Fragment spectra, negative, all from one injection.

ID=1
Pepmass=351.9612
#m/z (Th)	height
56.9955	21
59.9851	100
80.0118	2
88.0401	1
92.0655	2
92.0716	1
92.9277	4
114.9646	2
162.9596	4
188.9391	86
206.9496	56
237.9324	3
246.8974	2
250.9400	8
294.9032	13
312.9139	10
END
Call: Likely inorganic or metal-containing ion. Confidence 0.65. RT 14.5 min. CE 77.

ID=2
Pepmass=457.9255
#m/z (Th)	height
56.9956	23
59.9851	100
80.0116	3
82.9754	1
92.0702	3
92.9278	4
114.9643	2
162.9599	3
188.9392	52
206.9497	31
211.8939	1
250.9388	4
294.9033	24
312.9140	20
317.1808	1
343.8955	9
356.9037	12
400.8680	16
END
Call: Likely inorganic or metal-containing ion. Confidence 0.65. RT 14.5 min. CE 77.

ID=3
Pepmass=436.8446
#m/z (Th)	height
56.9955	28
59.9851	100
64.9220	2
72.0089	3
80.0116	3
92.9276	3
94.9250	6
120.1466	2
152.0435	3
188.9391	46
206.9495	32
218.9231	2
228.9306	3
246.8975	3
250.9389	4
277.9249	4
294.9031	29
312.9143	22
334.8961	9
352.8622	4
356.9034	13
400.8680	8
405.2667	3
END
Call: Likely inorganic or metal-containing ion. Confidence 0.65. RT 14.5 min. CE 77.

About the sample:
MS platform: Thermo Q Exactive Orbitrap
Run type: pooled QC
Method: MS/MS negative mode
Run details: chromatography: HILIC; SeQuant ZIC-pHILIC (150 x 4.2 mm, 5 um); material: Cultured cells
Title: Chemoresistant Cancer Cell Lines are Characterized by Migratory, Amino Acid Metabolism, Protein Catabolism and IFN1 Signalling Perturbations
